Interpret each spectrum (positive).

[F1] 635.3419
m/z 314.171 (60) = C14H24N3O5+; 296.161 (5) = C14H22N3O4+; 217.119 (34) = C9H17N2O4+; 211.144 (4); 199.108 (3); 183.149 (5) = C10H19N2O+; 126.055 (4) = C6H8NO2+; 98.060 (3); 86.097 (22) = C5H12N+; 70.066 (100) = C4H8N+
Identity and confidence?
Ion formula probably C30H47N6O9+. (p = 0.89). Eluted at 5.6 min.

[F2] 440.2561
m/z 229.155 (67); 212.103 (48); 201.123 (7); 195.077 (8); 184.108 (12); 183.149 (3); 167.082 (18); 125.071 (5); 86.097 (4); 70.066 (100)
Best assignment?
By mass alone: 167.082 C8H11N2O2+, 70.066 C4H8N+. Commonly read as 70.066 (proline immonium), though other structures fit. Eluted at 5.6 min.

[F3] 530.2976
m/z 383.229 (7) = C18H31N4O5+; 286.176 (14) = C13H24N3O4+; 245.129 (8) = C14H17N2O2+; 229.155 (48) = C11H21N2O3+; 217.134 (16) = C13H17N2O+; 155.082 (29) = C7H11N2O2+; 127.087 (29) = C6H11N2O+; 120.081 (25) = C8H10N+; 86.097 (8) = C5H12N+; 70.066 (100) = C4H8N+
Annotation?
[M+H]+ of C27H39N5O6; a weak lead is CCC(C)C(NC(=O)C1CCCN1C(=O)CNC(=O)C1CCCN1C(=O)C(N)Cc1ccccc1)C(=O)O or something close to it. Likely class: Polypeptides. (p = 0.53). Eluted at 5.7 min.
Structure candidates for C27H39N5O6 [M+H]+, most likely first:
CCC(C)C(NC(=O)C1CCCN1C(=O)CNC(=O)C1CCCN1C(=O)C(N)Cc1ccccc1)C(=O)O 0.40
CC(C)CC(NC(=O)C1CCCN1C(=O)CNC(=O)C1CCCN1C(=O)C(N)Cc1ccccc1)C(=O)O (in silico) 0.04
other 0.56

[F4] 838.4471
m/z 337.223 (28); 252.134 (16) = C12H18N3O3+; 245.129 (10) = C14H17N2O2+; 240.171 (10) = C12H22N3O2+; 230.114 (34) = C9H16N3O4+; 217.134 (19) = C13H17N2O+; 183.149 (54) = C10H19N2O+; 155.082 (58) = C7H11N2O2+; 127.087 (10) = C6H11N2O+; 70.066 (100) = C4H8N+
Which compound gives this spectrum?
[M+H]+ of C41H59N9O10; a weak lead is CCC(C)C(NC(=O)C1CCCN1C(=O)CNC(=O)C1CCCN1C(=O)C(Cc1ccccc1)NC(=O)C1CCCN1)C(=O)N1CCCC1C(=O)NC(CC(N)=O)C(=O)O or something close to it. Likely class: Peptidomimetics. (p = 0.51). Eluted at 5.7 min.
Structure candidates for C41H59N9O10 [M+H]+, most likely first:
CCC(C)C(NC(=O)C1CCCN1C(=O)CNC(=O)C1CCCN1C(=O)C(Cc1ccccc1)NC(=O)C1CCCN1)C(=O)N1CCCC1C(=O)NC(CC(N)=O)C(=O)O 0.42
CC(C)CC(NC(=O)C1CCCN1C(=O)CNC(=O)C1CCCN1C(=O)C(Cc1ccccc1)NC(=O)C1CCCN1)C(=O)N1CCCC1C(=O)NC(CC(N)=O)C(=O)O (in silico) 0.03
other 0.55

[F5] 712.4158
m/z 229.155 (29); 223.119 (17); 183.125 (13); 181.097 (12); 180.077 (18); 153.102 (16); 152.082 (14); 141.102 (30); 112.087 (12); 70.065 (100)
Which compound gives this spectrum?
By mass alone: 153.102 C8H13N2O+, 152.082 C7H10N3O+, 141.102 C7H13N2O+, 112.087 C5H10N3+, 70.065 C4H8N+. Commonly read as 70.065 (proline immonium), though other structures fit. Eluted at 5.8 min.

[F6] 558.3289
m/z 360.192 (100) = C19H26N3O4+; 263.139 (72) = C14H19N2O3+; 199.144 (5) = C10H19N2O2+; 195.113 (5) = C10H15N2O2+; 171.149 (9) = C9H19N2O+; 136.076 (7) = C8H10NO+; 126.055 (10) = C6H8NO2+; 98.060 (9) = C5H8NO+; 72.081 (13) = C4H10N+; 70.065 (90) = C4H8N+
Which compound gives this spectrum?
[M+H]+ of C29H43N5O6; probably CC(C)C(N)C(=O)NC(C(=O)N1CCCC1C(=O)N1CCCC1C(=O)NC(Cc1ccccc1)C(=O)O)C(C)C or a near isomer. Likely class: Polypeptides. (p = 0.78). Eluted at 5.8 min.
Structure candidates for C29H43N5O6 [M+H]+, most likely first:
CC(C)C(N)C(=O)NC(C(=O)N1CCCC1C(=O)N1CCCC1C(=O)NC(Cc1ccccc1)C(=O)O)C(C)C 0.78
other 0.22

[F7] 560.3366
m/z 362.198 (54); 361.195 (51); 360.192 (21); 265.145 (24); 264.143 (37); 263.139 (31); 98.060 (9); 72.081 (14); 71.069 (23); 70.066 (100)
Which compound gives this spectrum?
Ion formula probably C29H44N5O6+. The selected precursor is its M+2 isotope peak. (p = 0.53). Eluted at 5.8 min.

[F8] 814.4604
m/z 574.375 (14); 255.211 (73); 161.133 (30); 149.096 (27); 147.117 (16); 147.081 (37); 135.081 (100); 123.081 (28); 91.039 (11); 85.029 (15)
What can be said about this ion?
By mass alone: 161.133 C12H17+, 149.096 C10H13O+, 147.117 C11H15+, 135.081 C9H11O+, 123.081 C8H11O+, 91.039 C3H7O3+, 85.029 C4H5O2+. Eluted at 5.8 min.

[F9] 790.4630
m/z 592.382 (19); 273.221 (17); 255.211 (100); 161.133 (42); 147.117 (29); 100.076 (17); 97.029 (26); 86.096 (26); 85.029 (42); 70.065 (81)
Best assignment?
By mass alone: 161.133 C12H17+, 147.117 C11H15+, 100.076 C5H10NO+, 97.029 C5H5O2+, 86.096 C5H12N+, 85.029 C4H5O2+, 70.065 C4H8N+. Commonly read as 86.096 (leucine or isoleucine immonium), 70.065 (proline immonium), though other structures fit. Eluted at 5.8 min.

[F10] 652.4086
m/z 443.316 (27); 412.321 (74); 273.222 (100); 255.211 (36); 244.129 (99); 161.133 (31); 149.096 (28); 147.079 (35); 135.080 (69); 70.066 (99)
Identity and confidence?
By mass alone: 161.133 C12H17+, 149.096 C10H13O+, 135.080 C9H11O+, 70.066 C4H8N+. Commonly read as 70.066 (proline immonium), though other structures fit. Eluted at 5.8 min.

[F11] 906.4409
m/z 428.215 (83); 331.161 (27); 226.120 (34); 217.082 (21) = C8H13N2O5+; 201.123 (67) = C9H17N2O3+; 173.129 (73) = C8H17N2O2+; 126.055 (21) = C6H8NO2+; 120.081 (25) = C8H10N+; 104.053 (24) = C4H10NS+; 70.066 (100) = C4H8N+
Annotation?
C41H64N9O12S+; most likely C41H63N9O12S as [M+H]+. No structure assigned. (p = 0.76). Eluted at 5.9 min.
Structure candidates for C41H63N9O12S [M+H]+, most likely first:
CSCCC(NC(=O)C(NC(=O)C(N)C(C)O)C(C)C)C(=O)NC(Cc1ccccc1)C(=O)N1CCCC1C(=O)N1CCCC1C(=O)NC(CCC(N)=O)C(=O)NC(CO)C(=O)O (in silico) 0.17
other 0.83

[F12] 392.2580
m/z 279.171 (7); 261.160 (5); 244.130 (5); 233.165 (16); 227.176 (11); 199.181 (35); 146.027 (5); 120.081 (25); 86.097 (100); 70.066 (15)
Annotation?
By mass alone: 120.081 C8H10N+, 86.097 C5H12N+, 70.066 C4H8N+. Commonly read as 120.081 (phenylalanine immonium), 86.097 (leucine or isoleucine immonium), though other structures fit. Formula candidates: C18H38N3O4S+ (82% of fragment height). Eluted at 5.9 min.

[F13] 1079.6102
m/z 427.256 (66); 340.162 (27) = C14H22N5O5+; 226.119 (45) = C10H16N3O3+; 211.144 (17) = C11H19N2O2+; 183.149 (25) = C10H19N2O+; 126.055 (11) = C6H8NO2+; 115.087 (19) = C5H11N2O+; 98.060 (10) = C5H8NO+; 86.097 (24) = C5H12N+; 70.066 (100) = C4H8N+
Best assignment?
Ion formula probably C49H83N12O15+. (p = 0.64). Eluted at 5.9 min.

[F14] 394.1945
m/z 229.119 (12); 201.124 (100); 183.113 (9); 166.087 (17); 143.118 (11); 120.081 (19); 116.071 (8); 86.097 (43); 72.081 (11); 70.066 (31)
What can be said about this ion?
By mass alone: 166.087 C9H12NO2+, 143.118 C7H15N2O+, 120.081 C8H10N+, 116.071 C5H10NO2+, 86.097 C5H12N+, 72.081 C4H10N+, 70.066 C4H8N+. Commonly read as 120.081 (phenylalanine immonium), 86.097 (leucine or isoleucine immonium), 70.066 (proline immonium), though other structures fit. Eluted at 5.9 min.

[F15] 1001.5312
m/z 292.129 (22) = C14H18N3O4+; 215.139 (36) = C10H19N2O3+; 197.129 (43) = C10H17N2O2+; 181.097 (32) = C9H13N2O2+; 169.134 (78) = C9H17N2O+; 136.076 (100) = C8H10NO+; 127.087 (10) = C6H11N2O+; 86.097 (16) = C5H12N+; 72.081 (37) = C4H10N+; 70.065 (67) = C4H8N+
Which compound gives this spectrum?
[M+H]+ of C47H72N10O14; probably CC(C)CC(NC(=O)C(NC(=O)C1CCCN1C(=O)C(CCC(=O)O)NC(=O)C(CCC(N)=O)NC(=O)C(N)Cc1ccc(O)cc1)C(C)C)C(=O)NCC(=O)N1CCCC1C(=O)NC(C(=O)O)C(C)C or a near isomer. Likely class: Carboxylic acids and derivatives. (p = 0.74). Eluted at 6.0 min.
Structure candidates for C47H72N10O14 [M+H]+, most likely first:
CC(C)CC(NC(=O)C(NC(=O)C1CCCN1C(=O)C(CCC(=O)O)NC(=O)C(CCC(N)=O)NC(=O)C(N)Cc1ccc(O)cc1)C(C)C)C(=O)NCC(=O)N1CCCC1C(=O)NC(C(=O)O)C(C)C 0.74
other 0.26

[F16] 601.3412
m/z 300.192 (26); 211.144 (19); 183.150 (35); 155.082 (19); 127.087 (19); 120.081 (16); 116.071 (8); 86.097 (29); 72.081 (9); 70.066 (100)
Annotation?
By mass alone: 155.082 C7H11N2O2+, 127.087 C6H11N2O+, 120.081 C8H10N+, 116.071 C5H10NO2+, 86.097 C5H12N+, 72.081 C4H10N+, 70.066 C4H8N+. Commonly read as 120.081 (phenylalanine immonium), 86.097 (leucine or isoleucine immonium), 70.066 (proline immonium), though other structures fit. Formula candidates: C23H49N6O12+ (89% of fragment height). Eluted at 6.0 min.

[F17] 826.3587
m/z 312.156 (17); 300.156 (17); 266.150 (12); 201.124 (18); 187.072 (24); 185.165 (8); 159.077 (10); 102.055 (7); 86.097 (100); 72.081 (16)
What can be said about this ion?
By mass alone: 159.077 C6H11N2O3+, 102.055 C4H8NO2+, 86.097 C5H12N+, 72.081 C4H10N+. Commonly read as 86.097 (leucine or isoleucine immonium), though other structures fit. Eluted at 6.0 min.

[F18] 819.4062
m/z 341.182 (100) = C15H25N4O5+; 244.129 (58) = C10H18N3O4+; 201.124 (24) = C9H17N2O3+; 173.129 (26) = C8H17N2O2+; 147.077 (19) = C5H11N2O3+; 126.055 (8) = C6H8NO2+; 120.081 (8) = C8H10N+; 104.053 (11) = C4H10NS+; 98.060 (8) = C5H8NO+; 70.066 (48) = C4H8N+
Annotation?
Ion formula probably C38H59N8O10S+. (p = 0.75). Eluted at 6.0 min.

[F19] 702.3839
m/z 270.145 (28) = C12H20N3O4+; 263.139 (55) = C14H19N2O3+; 171.077 (100) = C7H11N2O3+; 155.082 (43) = C7H11N2O2+; 143.082 (23) = C6H11N2O2+; 127.087 (62) = C6H11N2O+; 86.097 (53) = C5H12N+; 86.060 (48) = C4H8NO+; 72.081 (28) = C4H10N+; 70.066 (99) = C4H8N+
Annotation?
Ion formula probably C34H52N7O9+. (p = 0.76). Eluted at 6.0 min.

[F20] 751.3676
m/z 263.139 (21) = C14H19N2O3+; 261.123 (12) = C14H17N2O3+; 233.129 (17) = C13H17N2O2+; 197.129 (12) = C10H17N2O2+; 169.134 (29) = C9H17N2O+; 166.086 (11) = C9H12NO2+; 136.076 (24) = C8H10NO+; 120.081 (11) = C8H10N+; 72.081 (22) = C4H10N+; 70.066 (100) = C4H8N+
What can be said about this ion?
[M+H]+ of C38H50N6O10; a weak lead is CC(C)C(NC(=O)C1CCCN1C(=O)C(N)Cc1ccc(O)cc1)C(=O)NC(CCC(=O)O)C(=O)N1CCCC1C(=O)NC(Cc1ccccc1)C(=O)O or something close to it. Likely class: Carboxylic acids and derivatives. (p = 0.63). Eluted at 6.0 min.
Structure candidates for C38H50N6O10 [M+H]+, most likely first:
CC(C)C(NC(=O)C1CCCN1C(=O)C(N)Cc1ccc(O)cc1)C(=O)NC(CCC(=O)O)C(=O)N1CCCC1C(=O)NC(Cc1ccccc1)C(=O)O 0.63
other 0.37

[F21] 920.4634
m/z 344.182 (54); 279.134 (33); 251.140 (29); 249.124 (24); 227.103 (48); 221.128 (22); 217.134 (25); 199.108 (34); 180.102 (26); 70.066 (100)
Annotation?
By mass alone: 70.066 C4H8N+. Commonly read as 70.066 (proline immonium), though other structures fit. Eluted at 6.0 min.

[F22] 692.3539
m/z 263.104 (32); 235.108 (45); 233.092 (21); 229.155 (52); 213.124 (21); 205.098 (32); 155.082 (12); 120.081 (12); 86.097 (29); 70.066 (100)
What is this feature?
By mass alone: 155.082 C7H11N2O2+, 120.081 C8H10N+, 86.097 C5H12N+, 70.066 C4H8N+. Commonly read as 86.097 (leucine or isoleucine immonium), 70.066 (proline immonium), though other structures fit. Eluted at 6.1 min.

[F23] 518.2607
m/z 518.259 (84) = C23H37N5NaO7+ precursor; 419.192 (57); 306.107 (64) = C12H17N3NaO5+; 130.050 (15) = C5H8NO3+; 129.102 (24) = C6H13N2O+; 120.081 (19) = C8H10N+; 86.097 (62) = C5H12N+; 84.081 (18) = C5H10N+; 72.081 (16) = C4H10N+; 70.065 (100) = C4H8N+
Identity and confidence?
Ion formula probably C23H37N5NaO7+. This ion alone may not settle the call. (p = 0.67). Eluted at 6.1 min.

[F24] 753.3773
m/z 472.241 (9) = C20H34N5O8+; 355.162 (16) = C15H23N4O6+; 258.109 (3); 226.119 (57) = C10H16N3O3+; 198.124 (8) = C9H16N3O2+; 118.086 (4); 115.087 (39) = C5H11N2O+; 86.097 (12) = C5H12N+; 72.081 (3); 70.066 (100) = C4H8N+
Annotation?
C33H53N8O12+; most likely C33H52N8O12 as [M+H]+. No structure assigned. Likely class: Polypeptides. (p = 0.78). Eluted at 6.1 min.
Structure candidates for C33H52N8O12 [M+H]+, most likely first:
CC(C)CC(NC(=O)CNC(=O)C1CCC(=O)N1)C(=O)N1CCCC1C(=O)NC(CCC(N)=O)C(=O)NC(CCC(=O)O)C(=O)NC(C(=O)O)C(C)C (in silico) 0.06
CCC(C)C(NC(=O)CNC(=O)C1CCC(=O)N1)C(=O)N1CCCC1C(=O)NC(CCC(N)=O)C(=O)NC(CCC(=O)O)C(=O)NC(C(=O)O)C(C)C (in silico) 0.04
other 0.90

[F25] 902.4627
m/z 440.251 (14); 350.135 (9) = C16H20N3O6+; 229.155 (100) = C11H21N2O3+; 212.103 (46) = C9H14N3O3+; 195.077 (9) = C9H11N2O3+; 184.108 (10) = C8H14N3O2+; 167.082 (15) = C8H11N2O2+; 120.081 (51) = C8H10N+; 86.097 (11) = C5H12N+; 70.066 (89) = C4H8N+
What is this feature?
[M+H]+ of C42H63N9O13; a weak lead is CCC(C)C(NC(=O)C1CCCN1C(=O)C(CC(N)=O)NC(=O)C1CCCN1C(=O)C(NC(=O)C(CC(=O)O)NC(=O)C(CO)NC(=O)C(N)Cc1ccccc1)C(C)CC)C(=O)O or something close to it. Likely class: Peptidomimetics. (p = 0.51). Eluted at 6.1 min.
Structure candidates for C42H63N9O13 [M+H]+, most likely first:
CCC(C)C(NC(=O)C1CCCN1C(=O)C(CC(N)=O)NC(=O)C1CCCN1C(=O)C(NC(=O)C(CC(=O)O)NC(=O)C(CO)NC(=O)C(N)Cc1ccccc1)C(C)CC)C(=O)O 0.28
CCC(C)C(NC(=O)C(CC(=O)O)NC(=O)C(CO)NC(=O)C(N)Cc1ccccc1)C(=O)N1CCCC1C(=O)NC(CC(N)=O)C(=O)N1CCCC1C(=O)NC(CC(C)C)C(=O)O (in silico) 0.03
other 0.69

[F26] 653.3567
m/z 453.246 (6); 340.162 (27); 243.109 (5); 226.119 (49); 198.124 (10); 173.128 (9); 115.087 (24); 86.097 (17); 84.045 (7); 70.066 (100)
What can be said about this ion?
By mass alone: 173.128 C8H17N2O2+, 115.087 C5H11N2O+, 86.097 C5H12N+, 84.045 C4H6NO+, 70.066 C4H8N+. Commonly read as 86.097 (leucine or isoleucine immonium), 70.066 (proline immonium), though other structures fit. Eluted at 6.1 min.

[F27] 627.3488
m/z 383.229 (22) = C18H31N4O5+; 302.172 (22) = C13H24N3O5+; 286.176 (10) = C13H24N3O4+; 229.155 (44) = C11H21N2O3+; 217.134 (15) = C13H17N2O+; 183.149 (15) = C10H19N2O+; 155.082 (33) = C7H11N2O2+; 127.087 (17) = C6H11N2O+; 86.097 (11) = C5H12N+; 70.066 (100) = C4H8N+
Which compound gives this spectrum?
[M+H]+ of C32H46N6O7; probably Isoleucine, L-prolyl-phenylalanyl-prolylglycyl-prolyl-, CCC(C)C(NC(=O)C1CCCN1C(=O)CNC(=O)C1CCCN1C(=O)C(Cc1ccccc1)NC(=O)C1CCCN1)C(=O)O or a near isomer. Likely class: Polypeptides. (p = 0.73). Eluted at 6.1 min.
Structure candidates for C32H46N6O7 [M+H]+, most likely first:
Isoleucine, L-prolyl-phenylalanyl-prolylglycyl-prolyl-, CCC(C)C(NC(=O)C1CCCN1C(=O)CNC(=O)C1CCCN1C(=O)C(Cc1ccccc1)NC(=O)C1CCCN1)C(=O)O 0.73
other 0.27

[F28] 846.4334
m/z 358.137 (12); 230.158 (38); 230.078 (23) = C8H12N3O5+; 229.155 (100) = C11H21N2O3+; 155.082 (30) = C7H11N2O2+; 127.087 (27) = C6H11N2O+; 120.081 (27) = C8H10N+; 101.071 (13) = C4H9N2O+; 86.097 (70) = C5H12N+; 70.065 (86) = C4H8N+
What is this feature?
Ion formula probably C39H60N9O12+. (p = 0.74). Eluted at 6.2 min.

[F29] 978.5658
m/z 453.245 (5); 340.162 (28); 326.208 (100) = C16H28N3O4+; 229.155 (59) = C11H21N2O3+; 226.119 (47) = C10H16N3O3+; 198.124 (7) = C9H16N3O2+; 173.129 (7) = C8H17N2O2+; 115.087 (16) = C5H11N2O+; 86.097 (11) = C5H12N+; 70.066 (100) = C4H8N+
What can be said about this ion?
Ion formula probably C45H76N11O13+. (p = 0.59). Eluted at 6.2 min.

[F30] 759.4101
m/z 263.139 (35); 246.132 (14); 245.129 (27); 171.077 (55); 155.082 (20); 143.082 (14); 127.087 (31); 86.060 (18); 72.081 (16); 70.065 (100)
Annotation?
Ion formula probably C37H56N7O10+. The selected precursor is its M+1 isotope peak. (p = 0.59). Eluted at 6.2 min.

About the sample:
Organism or sample type: Bacteroides thetaiotaomicron
Acquired on: Q Exactive
Study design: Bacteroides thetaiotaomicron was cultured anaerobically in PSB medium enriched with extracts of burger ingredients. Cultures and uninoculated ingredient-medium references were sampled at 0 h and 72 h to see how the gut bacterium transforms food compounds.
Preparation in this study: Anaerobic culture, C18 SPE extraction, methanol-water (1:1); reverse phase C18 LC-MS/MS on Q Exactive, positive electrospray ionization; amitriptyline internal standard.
Sample: method: C18 reverse phase, positive mode, Q Exactive; time: 72 h; extract: C18 SPE, methanol-water (1:1); medium: PSB; treatment: Tomato extract; strain: VPI-5482
Study: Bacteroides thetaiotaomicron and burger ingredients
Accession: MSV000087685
